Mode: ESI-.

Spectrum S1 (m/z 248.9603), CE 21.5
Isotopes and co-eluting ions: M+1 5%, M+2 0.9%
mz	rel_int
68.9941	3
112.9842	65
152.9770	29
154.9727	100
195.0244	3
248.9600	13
Likely inorganic or metal-containing ion. Observed at 35.8 min.

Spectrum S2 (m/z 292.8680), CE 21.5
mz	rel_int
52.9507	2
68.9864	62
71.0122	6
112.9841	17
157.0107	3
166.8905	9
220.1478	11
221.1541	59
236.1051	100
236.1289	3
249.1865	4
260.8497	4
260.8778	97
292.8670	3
Likely inorganic or metal-containing ion. A better scan would help confirm this. The spectrum may be mixed. Observed at 35.8 min.

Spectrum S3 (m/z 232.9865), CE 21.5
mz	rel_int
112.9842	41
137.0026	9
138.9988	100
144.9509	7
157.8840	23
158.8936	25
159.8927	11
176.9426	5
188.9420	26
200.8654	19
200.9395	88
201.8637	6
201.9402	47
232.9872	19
Likely inorganic or metal-containing ion. The spectrum may be mixed. Observed at 35.8 min.

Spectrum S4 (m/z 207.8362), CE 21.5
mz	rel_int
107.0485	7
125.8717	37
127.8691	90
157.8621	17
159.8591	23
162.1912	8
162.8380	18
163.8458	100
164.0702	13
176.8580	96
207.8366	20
Likely inorganic or metal-containing ion. The spectrum may be mixed. Observed at 35.8 min.

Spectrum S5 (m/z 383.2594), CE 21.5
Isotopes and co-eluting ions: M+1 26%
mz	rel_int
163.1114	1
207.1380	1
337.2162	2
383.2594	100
C25H35O3-; most likely C25H36O3 as [M-H]-. No structure assigned. Observed at 35.8 min.

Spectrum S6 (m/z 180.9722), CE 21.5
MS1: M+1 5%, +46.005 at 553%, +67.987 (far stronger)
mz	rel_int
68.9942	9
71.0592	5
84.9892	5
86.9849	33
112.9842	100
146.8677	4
Likely inorganic or metal-containing ion. Observed at 35.8 min.

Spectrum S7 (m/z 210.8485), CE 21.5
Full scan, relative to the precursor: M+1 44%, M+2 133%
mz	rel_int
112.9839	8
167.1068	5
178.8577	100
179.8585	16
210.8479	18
Likely inorganic or metal-containing ion. Observed at 35.8 min.

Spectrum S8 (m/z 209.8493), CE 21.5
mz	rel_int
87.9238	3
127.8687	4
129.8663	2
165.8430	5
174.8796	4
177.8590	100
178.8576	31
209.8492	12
Likely inorganic or metal-containing ion. Observed at 35.8 min.

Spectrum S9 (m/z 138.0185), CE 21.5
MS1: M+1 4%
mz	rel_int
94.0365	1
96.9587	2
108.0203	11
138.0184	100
Likely inorganic or metal-containing ion. A better scan would help confirm this. Observed at 35.8 min.

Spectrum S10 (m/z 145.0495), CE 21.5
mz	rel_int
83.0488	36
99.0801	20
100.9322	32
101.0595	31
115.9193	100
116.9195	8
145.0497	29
Likely inorganic or metal-containing ion. A better scan would help confirm this. The spectrum may be mixed. Observed at 35.8 min.

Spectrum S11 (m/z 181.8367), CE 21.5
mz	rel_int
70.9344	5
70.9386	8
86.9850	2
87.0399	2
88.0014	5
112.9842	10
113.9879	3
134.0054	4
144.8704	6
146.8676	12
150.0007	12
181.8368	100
Likely inorganic or metal-containing ion. Observed at 35.8 min.

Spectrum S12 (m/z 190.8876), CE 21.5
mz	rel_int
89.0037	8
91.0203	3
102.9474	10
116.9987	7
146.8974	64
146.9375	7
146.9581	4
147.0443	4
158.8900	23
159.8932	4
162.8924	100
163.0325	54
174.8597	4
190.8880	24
Likely inorganic or metal-containing ion. The spectrum may be mixed. Observed at 35.9 min.

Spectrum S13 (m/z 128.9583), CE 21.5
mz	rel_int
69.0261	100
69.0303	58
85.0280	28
Likely inorganic or metal-containing ion. A better scan would help confirm this. The spectrum may be mixed. Observed at 35.9 min.

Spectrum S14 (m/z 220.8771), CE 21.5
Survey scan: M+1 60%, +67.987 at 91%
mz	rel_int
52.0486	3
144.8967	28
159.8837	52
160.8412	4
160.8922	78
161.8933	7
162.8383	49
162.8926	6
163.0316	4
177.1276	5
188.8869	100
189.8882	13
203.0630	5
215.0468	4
Likely inorganic or metal-containing ion. Observed at 35.9 min.

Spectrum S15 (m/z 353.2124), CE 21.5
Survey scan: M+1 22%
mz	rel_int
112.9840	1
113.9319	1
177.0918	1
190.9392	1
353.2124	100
Ion formula probably C23H29O3-. A better scan would help confirm this. Observed at 35.9 min.

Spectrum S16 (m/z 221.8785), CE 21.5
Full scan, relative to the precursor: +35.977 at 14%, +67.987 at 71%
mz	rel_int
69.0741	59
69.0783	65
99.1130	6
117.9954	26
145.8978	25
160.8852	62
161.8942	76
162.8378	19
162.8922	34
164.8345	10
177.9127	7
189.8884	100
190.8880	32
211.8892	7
Likely inorganic or metal-containing ion. Observed at 35.9 min.

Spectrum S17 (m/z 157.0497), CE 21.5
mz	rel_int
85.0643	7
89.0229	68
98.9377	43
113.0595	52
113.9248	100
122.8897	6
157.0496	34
Likely inorganic or metal-containing ion. A better scan would help confirm this. The spectrum may be mixed. Observed at 35.9 min.

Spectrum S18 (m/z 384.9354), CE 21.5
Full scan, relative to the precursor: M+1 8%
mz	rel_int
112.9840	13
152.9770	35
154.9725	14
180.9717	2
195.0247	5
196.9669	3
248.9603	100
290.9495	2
Likely inorganic or metal-containing ion. Observed at 35.9 min.

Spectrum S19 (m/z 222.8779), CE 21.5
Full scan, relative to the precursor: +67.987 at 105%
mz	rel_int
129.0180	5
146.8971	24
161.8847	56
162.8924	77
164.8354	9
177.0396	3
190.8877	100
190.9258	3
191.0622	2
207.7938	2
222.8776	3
Likely inorganic or metal-containing ion. Observed at 35.9 min.

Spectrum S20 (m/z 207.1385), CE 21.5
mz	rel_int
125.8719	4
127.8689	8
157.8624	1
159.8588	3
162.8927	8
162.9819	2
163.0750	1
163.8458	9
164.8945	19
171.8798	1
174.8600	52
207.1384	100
Likely inorganic or metal-containing ion. The spectrum may be mixed. Observed at 35.9 min.

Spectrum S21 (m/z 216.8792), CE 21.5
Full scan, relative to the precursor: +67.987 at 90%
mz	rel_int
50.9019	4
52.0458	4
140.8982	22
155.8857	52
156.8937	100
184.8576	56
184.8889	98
Likely inorganic or metal-containing ion. Observed at 35.9 min.

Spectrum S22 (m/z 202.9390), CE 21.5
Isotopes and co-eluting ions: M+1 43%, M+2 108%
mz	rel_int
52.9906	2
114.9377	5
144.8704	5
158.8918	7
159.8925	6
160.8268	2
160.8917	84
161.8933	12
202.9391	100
Likely inorganic or metal-containing ion. Observed at 35.9 min.

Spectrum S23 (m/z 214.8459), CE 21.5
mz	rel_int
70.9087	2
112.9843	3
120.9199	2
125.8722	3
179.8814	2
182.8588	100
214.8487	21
Likely inorganic or metal-containing ion. A better scan would help confirm this. The spectrum may be mixed. Observed at 35.9 min.

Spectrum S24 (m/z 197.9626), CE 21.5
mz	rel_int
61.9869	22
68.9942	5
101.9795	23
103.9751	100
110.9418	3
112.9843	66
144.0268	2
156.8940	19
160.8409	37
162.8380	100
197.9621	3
Likely inorganic or metal-containing ion. The spectrum may be mixed. Observed at 35.9 min.

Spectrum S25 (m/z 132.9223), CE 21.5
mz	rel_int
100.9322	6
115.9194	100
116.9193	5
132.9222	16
Likely inorganic or metal-containing ion. A better scan would help confirm this. Observed at 35.9 min.

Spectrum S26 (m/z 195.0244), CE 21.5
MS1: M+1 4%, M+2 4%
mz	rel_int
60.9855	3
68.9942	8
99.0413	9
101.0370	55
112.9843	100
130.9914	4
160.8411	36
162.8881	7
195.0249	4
Likely inorganic or metal-containing ion. Observed at 35.9 min.

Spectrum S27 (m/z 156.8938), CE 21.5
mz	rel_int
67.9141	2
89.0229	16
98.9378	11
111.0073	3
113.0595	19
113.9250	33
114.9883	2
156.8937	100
Likely inorganic or metal-containing ion. The spectrum may be mixed. Observed at 35.9 min.

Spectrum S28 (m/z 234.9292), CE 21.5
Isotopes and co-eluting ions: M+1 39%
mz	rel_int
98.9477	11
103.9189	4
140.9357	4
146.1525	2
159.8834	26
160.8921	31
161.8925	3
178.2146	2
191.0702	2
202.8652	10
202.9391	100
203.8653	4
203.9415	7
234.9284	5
Likely inorganic or metal-containing ion. Observed at 36.0 min.

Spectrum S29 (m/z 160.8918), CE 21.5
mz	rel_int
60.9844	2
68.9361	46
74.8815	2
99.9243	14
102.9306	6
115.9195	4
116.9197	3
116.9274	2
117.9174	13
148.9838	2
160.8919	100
Likely inorganic or metal-containing ion. The spectrum may be mixed. Observed at 36.0 min.

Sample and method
Species: Solanum lycopersicum
Instrument: Thermo Q Exactive Plus Orbitrap
Study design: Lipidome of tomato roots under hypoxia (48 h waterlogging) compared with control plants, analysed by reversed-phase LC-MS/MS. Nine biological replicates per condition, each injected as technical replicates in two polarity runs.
Strain: Moneymaker
Material: roots
Method: C30 reversed phase, negative mode
Extract: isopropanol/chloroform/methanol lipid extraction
Treatment: control (no waterlogging)
Project: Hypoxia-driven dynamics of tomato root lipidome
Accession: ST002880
